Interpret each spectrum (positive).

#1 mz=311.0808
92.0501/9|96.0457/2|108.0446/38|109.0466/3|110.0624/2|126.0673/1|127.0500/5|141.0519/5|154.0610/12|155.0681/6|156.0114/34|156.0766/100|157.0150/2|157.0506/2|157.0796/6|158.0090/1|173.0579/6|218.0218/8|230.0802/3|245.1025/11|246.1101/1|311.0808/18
[M+H]+ of C12H14N4O4S, probably Sulfadimethoxine, COc1cc(NS(=O)(=O)c2ccc(N)cc2)nc(OC)n1. Estimated probability 0.79. Retention 4.4 min.
Peak assignments: 311.0808 C12H15N4O4S+ (precursor); 245.1025 C12H13N4O2+ (loss of H2O2S); 156.0766 C6H10N3O2+ (piece *Nc1cc(OC)nc(OC)n1); 156.0114 C6H6NO2S+ (piece *S(=O)(=O)c1ccc(N)cc1); 154.0610 C6H8N3O2+ (piece *Nc1cc(OC)nc(OC)n1); 127.0500 C5H7N2O2+; 108.0446 C6H6NO+; 92.0501 C6H6N+ (piece *c1ccc(N)cc1)
Structure candidates for C12H14N4O4S [M+H]+, most likely first: 0.79 Sulfadimethoxine, COc1cc(NS(=O)(=O)c2ccc(N)cc2)nc(OC)n1; 0.09 sulphamoprine, COc1cc(OC)nc(NS(=O)(=O)c2ccc(N)cc2)n1; 0.05 Sulfadoxine, COc1ncnc(NS(=O)(=O)c2ccc(N)cc2)c1OC; 0.07 not listed

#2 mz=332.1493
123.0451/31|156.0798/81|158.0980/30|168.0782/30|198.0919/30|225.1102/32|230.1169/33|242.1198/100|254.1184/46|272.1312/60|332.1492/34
The ion is C18H22NO5+. This scan alone may not settle the call. Retention 4.3 min.

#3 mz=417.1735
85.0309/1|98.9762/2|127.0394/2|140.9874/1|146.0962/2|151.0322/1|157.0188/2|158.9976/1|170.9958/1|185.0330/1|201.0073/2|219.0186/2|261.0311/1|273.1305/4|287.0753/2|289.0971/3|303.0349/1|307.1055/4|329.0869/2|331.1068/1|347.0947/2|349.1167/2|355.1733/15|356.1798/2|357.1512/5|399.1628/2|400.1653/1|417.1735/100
Ion formula probably C17H30NaO10+. Estimated probability 0.78. Retention 3.9 min.
Peak assignments: 417.1735 C17H30NaO10+ (precursor); 399.1628 C17H28NaO9+ (loss of H2O); 357.1512 C15H26NaO8+ (loss of C2H4O2); 355.1733 C16H28NaO7+ (loss of CH2O3); 347.0947 C12H20NaO10+ (loss of C5H10); 273.1305 C11H22NaO6+; 127.0394 C6H7O3+
Structure candidates for C17H30O10 [M+Na]+, most likely first: 0.34 CCCC(C)OC1OC(COC(=O)CC(C)(O)CC(=O)O)C(O)C(O)C1O; 0.66 not listed

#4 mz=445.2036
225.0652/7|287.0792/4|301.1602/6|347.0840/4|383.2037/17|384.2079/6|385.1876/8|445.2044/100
Ion formula probably C19H34NaO10+. This scan alone may not settle the call. Retention 4.6 min.

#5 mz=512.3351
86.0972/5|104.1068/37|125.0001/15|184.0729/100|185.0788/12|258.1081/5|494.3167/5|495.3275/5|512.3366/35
A weak lead: LPC 16:0;O, C24H50NO8P, [M+H]+. Estimated probability 0.97. Retention 5.9 min.
Peak assignments: 512.3366 C24H51NO8P+ (precursor); 184.0729 C5H15NO4P+; 125.0001 C2H6O4P+; 104.1068 C5H14NO+; 86.0972 C5H12N+

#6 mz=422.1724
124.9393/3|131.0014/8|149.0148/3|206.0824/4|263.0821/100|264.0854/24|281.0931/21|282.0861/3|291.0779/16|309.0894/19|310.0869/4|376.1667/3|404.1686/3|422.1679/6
Likely formula C23H23N3O5 ([M+H]+, ion C23H24N3O5+). Estimated probability 0.89. Retention 5.9 min.
Peak assignments: 422.1679 C23H24N3O5+ (precursor); 310.0869 C21H12NO2+; 309.0894 C20H11N3O+•; 281.0931 C16H13N2O3+; 263.0821 C16H11N2O2+
Structure candidates for C23H23N3O5 [M+H]+, most likely first: 0.11 CC(C)CC(NC(=O)c1cc2c([nH]c3ccccc32)c(-c2ccc(CO)o2)n1)C(=O)O (in silico); 0.08 CCC(C)C(NC(=O)c1cc2c([nH]c3ccccc32)c(-c2ccc(CO)o2)n1)C(=O)O (in silico); 0.81 not listed

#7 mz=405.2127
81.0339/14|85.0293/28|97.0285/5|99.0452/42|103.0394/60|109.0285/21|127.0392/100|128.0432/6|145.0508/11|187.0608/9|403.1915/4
Ion formula probably C19H33O9+. Estimated probability 0.73. Retention 4.7 min.
Peak assignments: 187.0608 C8H11O5+; 127.0392 C6H7O3+; 109.0285 C6H5O2+; 103.0394 C4H7O3+; 97.0285 C5H5O2+; 85.0293 C4H5O2+; 81.0339 C5H5O+

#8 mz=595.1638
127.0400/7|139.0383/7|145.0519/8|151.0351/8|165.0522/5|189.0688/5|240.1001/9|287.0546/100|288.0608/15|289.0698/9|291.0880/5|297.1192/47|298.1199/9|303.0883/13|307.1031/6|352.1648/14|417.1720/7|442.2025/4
Ion formula probably C27H31O15+. Estimated probability 0.90. Retention 3.9 min.
Peak assignments: 307.1031 C12H19O9+; 289.0698 C15H13O6+; 287.0546 C15H11O6+; 139.0383 C7H7O3+; 127.0400 C6H7O3+

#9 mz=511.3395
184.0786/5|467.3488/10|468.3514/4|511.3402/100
[M+Na]+ of C30H48O5; a weak lead is Asiatic Acid, CC1CCC2(C(=O)O)CCC3(C)C(=CCC4C5(C)CC(O)C(O)C(C)(CO)C5CCC43C)C2C1C or something close to it. Estimated probability 0.60. Retention 6.1 min.
Peak assignments: 511.3402 C30H48NaO5+ (precursor); 467.3488 C29H48NaO3+ (loss of CO2)
Structure candidates for C30H48O5 [M+Na]+, most likely first: 0.48 Asiatic Acid, CC1CCC2(C(=O)O)CCC3(C)C(=CCC4C5(C)CC(O)C(O)C(C)(CO)C5CCC43C)C2C1C; 0.14 bayogenin, CC1(C)CCC2(C(=O)O)CCC3(C)C(=CCC4C5(C)CC(O)C(O)C(C)(CO)C5CCC43C)C2C1; 0.13 euscaphic acid, CC1CCC2(C(=O)O)CCC3(C)C(=CCC4C5(C)CC(O)C(O)C(C)(C)C5CCC43C)C2C1(C)O; 0.05 arjunic acid, CC1(C)CCC2(C(=O)O)CCC3(C)C(=CCC4C5(C)CC(O)C(O)C(C)(C)C5CCC43C)C2C1O; 0.20 not listed

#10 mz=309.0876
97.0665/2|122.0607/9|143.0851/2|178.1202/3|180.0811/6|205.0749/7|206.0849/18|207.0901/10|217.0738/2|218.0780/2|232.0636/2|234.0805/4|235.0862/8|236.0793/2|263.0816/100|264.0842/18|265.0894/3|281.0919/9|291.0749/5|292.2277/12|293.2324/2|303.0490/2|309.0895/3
[M+H]+ of C17H12N2O4, probably Flazin, O=C(O)c1cc2c([nH]c3ccccc32)c(-c2ccc(CO)o2)n1. Estimated probability 0.80. Retention 4.6 min.
Peak assignments: 309.0895 C17H13N2O4+ (precursor); 281.0919 C16H13N2O3+ (loss of CO); 263.0816 C16H11N2O2+ (loss of CH2O2); 235.0862 C15H11N2O+ (loss of C2H2O3); 206.0849 C14H10N2+•; 180.0811 C13H10N+; 122.0607 C7H8NO+
Structure candidates for C17H12N2O4 [M+H]+, most likely first: 0.80 Flazin, O=C(O)c1cc2c([nH]c3ccccc32)c(-c2ccc(CO)o2)n1; 0.20 not listed

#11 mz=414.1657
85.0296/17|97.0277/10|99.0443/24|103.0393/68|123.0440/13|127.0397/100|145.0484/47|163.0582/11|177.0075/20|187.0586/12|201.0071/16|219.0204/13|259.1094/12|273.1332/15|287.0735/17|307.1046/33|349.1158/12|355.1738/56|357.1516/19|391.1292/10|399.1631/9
By mass alone: 123.0440 C7H7O2+, 103.0393 C4H7O3+, 99.0443 C5H7O2+. Retention 3.9 min.

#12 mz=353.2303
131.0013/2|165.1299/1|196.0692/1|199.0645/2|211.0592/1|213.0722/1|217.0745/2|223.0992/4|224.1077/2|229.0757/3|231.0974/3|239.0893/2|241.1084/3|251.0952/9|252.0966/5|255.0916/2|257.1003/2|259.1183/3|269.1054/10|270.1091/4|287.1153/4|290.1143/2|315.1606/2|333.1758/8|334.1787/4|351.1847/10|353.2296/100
Ion formula probably C18H34NaO5+. Retention 5.2 min.

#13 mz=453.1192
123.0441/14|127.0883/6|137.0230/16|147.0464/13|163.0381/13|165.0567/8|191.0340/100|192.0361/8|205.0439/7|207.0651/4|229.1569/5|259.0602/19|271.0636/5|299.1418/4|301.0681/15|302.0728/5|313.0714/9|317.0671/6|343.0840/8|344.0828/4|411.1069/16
Tentatively Cinchonain-Ib, O=C1CC(c2ccc(O)c(O)c2)c2c(cc(O)c3c2OC(c2ccc(O)c(O)c2)C(O)C3)O1 (C24H20O9, [M+H]+). Estimated probability 0.66. Retention 4.3 min.
Peak assignments: 411.1069 C22H19O8+ (loss of C2H2O); 313.0714 C17H13O6+; 259.0602 C14H11O5+; 207.0651 C11H11O4+; 191.0340 C10H7O4+; 163.0381 C9H7O3+; 137.0230 C7H5O3+; 123.0441 C7H7O2+
Structure candidates for C24H20O9 [M+H]+, most likely first: 0.66 Cinchonain-Ib, O=C1CC(c2ccc(O)c(O)c2)c2c(cc(O)c3c2OC(c2ccc(O)c(O)c2)C(O)C3)O1; 0.05 cinchonain Id, O=C1CC(c2ccc(O)c(O)c2)c2c(O)cc3c(c2O1)CC(O)C(c1ccc(O)c(O)c1)O3; 0.04 O=C1CC(c2ccc(O)c(O)c2)c2c(cc3c(c2O)CC(O)C(c2ccc(O)c(O)c2)O3)O1; 0.25 not listed

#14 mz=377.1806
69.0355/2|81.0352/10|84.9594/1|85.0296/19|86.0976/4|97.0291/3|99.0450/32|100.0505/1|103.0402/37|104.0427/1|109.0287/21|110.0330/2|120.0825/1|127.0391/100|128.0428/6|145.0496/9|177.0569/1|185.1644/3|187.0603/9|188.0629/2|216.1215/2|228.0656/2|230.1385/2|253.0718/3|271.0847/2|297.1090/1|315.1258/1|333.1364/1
By mass alone: 145.0496 C6H9O4+, 127.0391 C6H7O3+, 109.0287 C6H5O2+. Retention 3.9 min.

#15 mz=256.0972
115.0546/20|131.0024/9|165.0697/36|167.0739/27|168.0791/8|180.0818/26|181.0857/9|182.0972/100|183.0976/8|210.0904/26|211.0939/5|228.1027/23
Tentatively O=Cc1ccc2n1C(Cc1ccccc1)C(=O)OC2 (C15H13NO3, [M+H]+). Estimated probability 0.54. Retention 4.5 min.
Peak assignments: 228.1027 C14H14NO2+ (loss of CO); 210.0904 C14H12NO+ (loss of CH2O2); 182.0972 C13H12N+ (loss of C2H2O3); 180.0818 C13H10N+ (loss of C2H4O3); 167.0739 C12H9N+•; 165.0697 C13H9+ (loss of C2H5NO3); 115.0546 C9H7+
Structure candidates for C15H13NO3 [M+H]+, most likely first: 0.54 O=Cc1ccc2n1C(Cc1ccccc1)C(=O)OC2; 0.04 O=C(O)Cc1cc2c([nH]1)C(=O)c1ccccc1CC2; 0.42 not listed

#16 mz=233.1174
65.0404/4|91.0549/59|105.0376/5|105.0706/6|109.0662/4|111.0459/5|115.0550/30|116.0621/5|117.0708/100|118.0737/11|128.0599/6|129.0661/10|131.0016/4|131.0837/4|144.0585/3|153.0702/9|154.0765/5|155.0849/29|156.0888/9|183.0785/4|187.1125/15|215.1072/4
Likely formula C14H16O3 ([M+H]+, ion C14H17O3+). This scan alone may not settle the call. Estimated probability 0.73. Retention 5.6 min.
Peak assignments: 187.1125 C13H15O+ (loss of CH2O2); 155.0849 C12H11+ (loss of C2H6O3); 153.0702 C12H9+ (loss of C2H8O3); 117.0708 C9H9+; 115.0550 C9H7+; 105.0706 C8H9+; 91.0549 C7H7+

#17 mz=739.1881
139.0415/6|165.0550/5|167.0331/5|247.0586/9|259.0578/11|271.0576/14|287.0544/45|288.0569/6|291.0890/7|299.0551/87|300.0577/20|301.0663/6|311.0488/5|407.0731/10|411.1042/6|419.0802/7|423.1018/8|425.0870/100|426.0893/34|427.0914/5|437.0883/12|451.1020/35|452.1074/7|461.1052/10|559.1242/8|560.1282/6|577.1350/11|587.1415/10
[M+H]+ of C36H34O17; a weak lead is OCC1OC(OC2C3c4c(O)cc(O)cc4OC2(c2ccc(O)c(O)c2)Oc2cc(O)c4c(c23)OC(c2ccc(O)c(O)c2)C(O)C4)C(O)C(O)C1O or something close to it. Estimated probability 0.52. Retention 3.8 min.
Peak assignments: 587.1415 C28H27O14+; 577.1350 C30H25O12+; 559.1242 C30H23O11+; 451.1020 C24H19O9+; 425.0870 C22H17O9+; 299.0551 C16H11O6+; 287.0544 C15H11O6+; 167.0331 C8H7O4+; 165.0550 C9H9O3+
Structure candidates for C36H34O17 [M+H]+, most likely first: 0.13 OCC1OC(OC2C3c4c(O)cc(O)cc4OC2(c2ccc(O)c(O)c2)Oc2cc(O)c4c(c23)OC(c2ccc(O)c(O)c2)C(O)C4)C(O)C(O)C1O; 0.04 OCC1OC(Oc2cc(O)c3c(c2)OC2(c4ccc(O)c(O)c4)Oc4cc(O)c5c(c4C3C2O)OC(c2ccc(O)c(O)c2)C(O)C5)C(O)C(O)C1O (in silico); 0.83 not listed

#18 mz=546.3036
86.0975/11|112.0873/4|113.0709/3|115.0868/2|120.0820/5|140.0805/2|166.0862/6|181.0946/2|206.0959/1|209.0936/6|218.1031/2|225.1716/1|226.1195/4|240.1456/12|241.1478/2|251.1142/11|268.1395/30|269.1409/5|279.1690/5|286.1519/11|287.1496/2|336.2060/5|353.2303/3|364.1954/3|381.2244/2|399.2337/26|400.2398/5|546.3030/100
Likely formula C26H39N7O6 ([M+H]+, ion C26H40N7O6+). Retention 3.8 min.

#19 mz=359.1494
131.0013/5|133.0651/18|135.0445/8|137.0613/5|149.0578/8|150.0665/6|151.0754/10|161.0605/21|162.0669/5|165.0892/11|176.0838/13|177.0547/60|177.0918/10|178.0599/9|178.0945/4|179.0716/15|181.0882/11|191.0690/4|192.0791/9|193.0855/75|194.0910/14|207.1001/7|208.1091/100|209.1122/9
Likely formula C20H22O6 ([M+H]+, ion C20H23O6+). Estimated probability 0.75. Retention 6.2 min.
Peak assignments: 208.1091 C12H16O3+•; 193.0855 C11H13O3+; 177.0918 C11H13O2+; 177.0547 C10H9O3+; 176.0838 C11H12O2+•; 161.0605 C10H9O2+; 151.0754 C9H11O2+; 135.0445 C8H7O2+; 133.0651 C9H9O+
Structure candidates for C20H22O6 [M+H]+, most likely first: 0.15 COc1cc(C2Oc3cc(C(C)=O)ccc3OC2C)cc(OC)c1OC (in silico); 0.85 not listed

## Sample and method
Source given for the study: food metagenome
Mass spectrometer: maXis
Study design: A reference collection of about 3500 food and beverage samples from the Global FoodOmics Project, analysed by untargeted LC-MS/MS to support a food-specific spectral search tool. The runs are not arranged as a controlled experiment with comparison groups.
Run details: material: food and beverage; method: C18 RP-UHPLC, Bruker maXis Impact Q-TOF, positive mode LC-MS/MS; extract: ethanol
Study: Global Foodomics dataset 3500
